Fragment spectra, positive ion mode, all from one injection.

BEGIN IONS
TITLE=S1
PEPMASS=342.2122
103.039 100 C4H7O3+
87.045 100 C4H7O2+
297.155 74
89.060 72 C4H9O2+
325.134 41
133.086 40
131.071 39 C6H11O3+
307.121 26
342.214 26 C14H32NO8+ precursor
324.109 24
175.097 19 C8H15O4+
177.113 19 C8H17O4+
289.108 18
307.082 17
111.044 15 C6H7O2+
195.123 14 C8H19O5+
147.066 14 C6H11O4+
251.149 14 C11H23O6+ loss of C3H9NO2
269.160 13 C11H25O7+ loss of C3H7NO
261.113 13
99.045 13 C5H7O2+
325.092 12
END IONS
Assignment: Ion C14H32NO8+, likely [M+NH4]+ of C14H28O8; structure open. Retention 174 s.

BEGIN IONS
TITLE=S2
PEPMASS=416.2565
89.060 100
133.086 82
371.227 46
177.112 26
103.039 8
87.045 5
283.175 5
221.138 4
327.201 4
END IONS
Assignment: Likely Nonaethylene glycol, OCCOCCOCCOCCOCCOCCOCCOCCOCCO (C18H38O10, [M+H]+). Likely class: Organooxygen compounds. The selected precursor is its M+1 isotope peak. Retention 213 s.

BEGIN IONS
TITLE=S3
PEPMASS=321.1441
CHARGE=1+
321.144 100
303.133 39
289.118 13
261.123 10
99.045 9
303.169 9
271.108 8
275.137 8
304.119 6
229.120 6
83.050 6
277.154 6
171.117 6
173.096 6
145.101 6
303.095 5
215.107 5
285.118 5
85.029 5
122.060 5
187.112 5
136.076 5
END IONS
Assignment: Losses from the precursor: NH3 to 304.119, CH4O to 289.118. Small ions: 136.076 C8H10NO+, 99.045 C5H7O2+, 85.029 C4H5O2+, 83.050 C5H7O+. Retention 209 s.

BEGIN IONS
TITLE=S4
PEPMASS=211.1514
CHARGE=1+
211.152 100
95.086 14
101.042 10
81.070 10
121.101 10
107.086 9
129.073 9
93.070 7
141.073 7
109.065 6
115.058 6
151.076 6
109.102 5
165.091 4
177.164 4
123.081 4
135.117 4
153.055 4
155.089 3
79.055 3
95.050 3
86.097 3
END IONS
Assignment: Losses from the precursor: H2S to 177.164, C4H8 to 155.089. Small ions: 135.117 C10H15+, 109.102 C8H13+, 107.086 C8H11+, 95.086 C7H11+, 93.070 C7H9+, 81.070 C6H9+, 79.055 C6H7+. Retention 203 s.

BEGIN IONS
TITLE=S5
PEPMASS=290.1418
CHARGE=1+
99.045 100 C5H7O2+
290.142 35 C13H24NO4S+ precursor
169.086 16 C9H13O3+
231.069 6 C10H15O4S+ loss of C3H9N
85.029 6 C4H5O2+
127.076 5 C7H11O2+
258.132 4
227.128 4
END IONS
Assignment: Tentative composition C13H24NO4S+. Retention 211 s.

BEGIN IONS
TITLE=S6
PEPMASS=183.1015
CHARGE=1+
124.076 100
113.964 64
123.081 58
165.091 37 C10H13O2+ loss of H2O
137.096 35 C9H13O+ loss of CH2O2
166.086 35
125.060 35 C7H9O2+ loss of C3H6O
99.045 32 C5H7O2+ loss of C5H8O
95.086 29 C7H11+ loss of C3H4O3
161.065 22
131.974 19
183.101 19 C10H15O3+ precursor
93.070 18 C7H9+ loss of C3H6O3
97.065 17 C6H9O+ loss of C4H6O2
119.086 16 C9H11+ loss of CH2O2 + H2O
147.080 15 C10H11O+ loss of 2 H2O
138.091 15
109.102 15 C8H13+ loss of C2H2O3
109.065 14 C7H9O+ loss of C3H6O2
81.070 13 C6H9+
141.959 12
155.107 11 C9H15O2+ loss of CO
END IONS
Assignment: Ion formula C10H15O3+; adduct and structure open. Retention 179 s.

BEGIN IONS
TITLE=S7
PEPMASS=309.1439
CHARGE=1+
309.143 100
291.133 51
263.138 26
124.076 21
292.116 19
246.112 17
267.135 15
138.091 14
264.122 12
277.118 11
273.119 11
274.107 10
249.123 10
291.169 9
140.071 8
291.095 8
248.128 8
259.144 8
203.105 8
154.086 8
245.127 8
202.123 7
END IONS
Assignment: Losses from the precursor: CH4O to 277.118, H2O + NH3 to 274.107, C2H2O to 267.135, C2H4O2 to 249.123. Small ions: 140.071 C7H10NO2+, 138.091 C8H12NO+, 124.076 C7H10NO+. Retention 214 s.

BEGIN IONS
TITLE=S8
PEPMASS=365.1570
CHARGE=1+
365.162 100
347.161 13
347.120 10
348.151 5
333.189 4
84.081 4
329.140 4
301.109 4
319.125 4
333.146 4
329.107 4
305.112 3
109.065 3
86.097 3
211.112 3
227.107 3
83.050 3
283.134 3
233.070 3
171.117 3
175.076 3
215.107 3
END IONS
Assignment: Small ions: 171.117 C13H15+, 109.065 C7H9O+, 86.097 C5H12N+, 84.081 C5H10N+, 83.050 C5H7O+. Commonly read as 86.097 (leucine or isoleucine immonium), 84.081 (lysine or pipecolate immonium), though other structures fit. Retention 194 s.

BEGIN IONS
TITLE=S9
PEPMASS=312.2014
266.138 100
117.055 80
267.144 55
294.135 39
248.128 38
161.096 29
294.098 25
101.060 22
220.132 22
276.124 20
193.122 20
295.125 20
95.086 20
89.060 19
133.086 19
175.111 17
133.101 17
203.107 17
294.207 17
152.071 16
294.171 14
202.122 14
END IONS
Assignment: Ion C13H30NO7+, likely [M+NH4]+ of C13H26O7; structure open. Retention 198 s.

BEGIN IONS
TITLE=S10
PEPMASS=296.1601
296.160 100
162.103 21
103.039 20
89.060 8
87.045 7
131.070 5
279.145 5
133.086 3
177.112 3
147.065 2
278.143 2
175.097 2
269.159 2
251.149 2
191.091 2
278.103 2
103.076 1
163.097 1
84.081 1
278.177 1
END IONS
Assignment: Small ions: 131.070 C6H11O3+, 103.076 C5H11O2+, 103.039 C4H7O3+, 89.060 C4H9O2+, 87.045 C4H7O2+. Commonly read as 89.060 (polyethylene glycol unit), though other structures fit. Retention 212 s.

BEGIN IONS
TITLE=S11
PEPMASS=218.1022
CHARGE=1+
84.045 100 C4H6NO+
183.102 44
85.029 32 C4H5O2+
158.081 25 C7H12NO3+ loss of C2H4O2
165.091 18
99.045 15 C5H7O2+
126.055 14 C6H8NO2+ loss of C3H8O3
218.101 9 C9H16NO5+ precursor
155.107 6
75.045 6 C3H7O2+
137.096 6
123.081 5
200.091 4
END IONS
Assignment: Ion C9H16NO5+, likely [M+H]+ of C9H15NO5; structure open. Retention 179 s.

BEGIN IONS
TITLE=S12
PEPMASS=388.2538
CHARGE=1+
89.060 100 C4H9O2+
133.086 68
371.228 23
177.112 18 C8H17O4+
87.045 6 C4H7O2+
END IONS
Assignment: Tentatively Octaethylene glycol, OCCOCCOCCOCCOCCOCCOCCOCCO (C16H34O9, [M+NH4]+). Likely class: Organooxygen compounds. Retention 178 s.
Candidates for C16H34O9 [M+NH4]+, with the chance of each: Octaethylene glycol, OCCOCCOCCOCCOCCOCCOCCOCCO (0.55); none of these (0.45)

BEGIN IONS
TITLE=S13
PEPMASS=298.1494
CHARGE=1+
117.055 100 C5H9O3+
103.076 19 C5H11O2+
103.039 16 C4H7O3+
223.118 8 C9H19O6+ loss of C2H5NO2
87.045 6 C4H7O2+
161.081 5 C7H13O4+
235.117 5
END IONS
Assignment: Tentatively COC(=O)COCCOCCOCCOCC(=O)O (C11H20O8, [M+NH4]+). Likely class: Carboxylic acids and derivatives. Retention 204 s.
Candidates for C11H20O8 [M+NH4]+, with the chance of each: COC(=O)COCCOCCOCCOCC(=O)O (0.57); none of these (0.43)

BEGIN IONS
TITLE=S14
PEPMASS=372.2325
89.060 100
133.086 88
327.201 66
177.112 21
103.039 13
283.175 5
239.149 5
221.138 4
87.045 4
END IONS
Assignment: Small ions: 103.039 C4H7O3+, 89.060 C4H9O2+. Commonly read as 89.060 (polyethylene glycol unit), though other structures fit. Retention 191 s.

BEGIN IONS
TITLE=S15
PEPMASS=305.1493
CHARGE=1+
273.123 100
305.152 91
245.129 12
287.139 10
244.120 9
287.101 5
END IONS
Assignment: Ion C16H21N2O4+, likely [M+H]+ of C16H20N2O4; structure open. Retention 200 s.

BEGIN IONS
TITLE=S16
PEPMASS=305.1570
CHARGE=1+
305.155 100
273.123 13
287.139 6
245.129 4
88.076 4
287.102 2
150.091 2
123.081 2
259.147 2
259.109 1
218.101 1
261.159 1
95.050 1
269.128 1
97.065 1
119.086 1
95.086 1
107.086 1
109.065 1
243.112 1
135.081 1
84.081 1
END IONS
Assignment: Small ions: 119.086 C9H11+, 109.065 C7H9O+, 107.086 C8H11+, 97.065 C6H9O+, 95.086 C7H11+, 95.050 C6H7O+, 88.076 C4H10NO+, 84.081 C5H10N+. Retention 186 s.

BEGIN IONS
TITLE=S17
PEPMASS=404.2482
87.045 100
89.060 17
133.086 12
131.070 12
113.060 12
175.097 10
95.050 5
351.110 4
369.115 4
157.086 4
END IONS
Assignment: Small ions: 131.070 C6H11O3+, 113.060 C6H9O2+, 89.060 C4H9O2+, 87.045 C4H7O2+. Commonly read as 89.060 (polyethylene glycol unit), though other structures fit. Retention 197 s.

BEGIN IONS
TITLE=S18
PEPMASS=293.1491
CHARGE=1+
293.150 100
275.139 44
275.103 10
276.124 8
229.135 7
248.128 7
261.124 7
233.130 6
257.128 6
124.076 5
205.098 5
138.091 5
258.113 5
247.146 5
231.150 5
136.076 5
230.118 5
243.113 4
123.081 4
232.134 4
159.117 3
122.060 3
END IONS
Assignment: Ion formula C15H21N2O4+; adduct and structure open. Retention 194 s.

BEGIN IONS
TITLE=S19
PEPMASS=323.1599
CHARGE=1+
323.162 100 C16H23N2O5+ precursor
305.149 26
305.112 19
306.136 9
291.134 9 C15H19N2O4+ loss of CH4O
277.117 9
124.076 8 C7H10NO+
273.123 8
287.137 7
86.097 6 C5H12N+
306.098 6
260.092 5
263.142 5
136.076 5 C8H10NO+
277.155 5 C15H21N2O3+ loss of CH2O2
189.090 5
291.098 5
105.070 5 C8H9+
245.131 5
234.114 5 C13H16NO3+ loss of C3H7NO2
173.097 4 C12H13O+
145.101 4
END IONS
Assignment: Tentative composition C16H23N2O5+. Retention 192 s.

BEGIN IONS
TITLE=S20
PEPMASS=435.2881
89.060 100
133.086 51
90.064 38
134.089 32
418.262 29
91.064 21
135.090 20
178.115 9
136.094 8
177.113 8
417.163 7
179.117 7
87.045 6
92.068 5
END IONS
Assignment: Small ions: 89.060 C4H9O2+, 87.045 C4H7O2+. Commonly read as 89.060 (polyethylene glycol unit), though other structures fit. Retention 219 s.

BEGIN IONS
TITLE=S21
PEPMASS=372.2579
89.060 100 C4H9O2+
133.086 49
90.064 31
134.089 26
103.039 26 C4H7O3+
87.045 7 C4H7O2+
177.112 7 C8H17O4+
178.116 7
END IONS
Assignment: Ion C16H38NO8+, likely [M+NH4]+ of C16H34O8; structure open. Retention 207 s.
Candidates for C16H34O8 [M+NH4]+, with the chance of each: CCOCCOCCOCCOCCOCCOCCOCCO (0.13); none of these (0.87)

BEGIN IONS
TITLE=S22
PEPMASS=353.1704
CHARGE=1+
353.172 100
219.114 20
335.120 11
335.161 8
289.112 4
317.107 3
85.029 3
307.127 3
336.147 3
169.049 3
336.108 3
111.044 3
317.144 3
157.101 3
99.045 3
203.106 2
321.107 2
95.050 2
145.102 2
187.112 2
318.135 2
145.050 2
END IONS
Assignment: Losses from the precursor: H2O to 335.161, H2O + NH3 to 318.135. Small ions: 145.050 C6H9O4+, 111.044 C6H7O2+, 99.045 C5H7O2+, 95.050 C6H7O+, 85.029 C4H5O2+. Retention 187 s.

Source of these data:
Source given for the study: environmental samples
Acquired on: Q Exactive
Method: positive mode
Extract: PPL solid-phase extraction
Material: seawater dissolved organic matter
Title: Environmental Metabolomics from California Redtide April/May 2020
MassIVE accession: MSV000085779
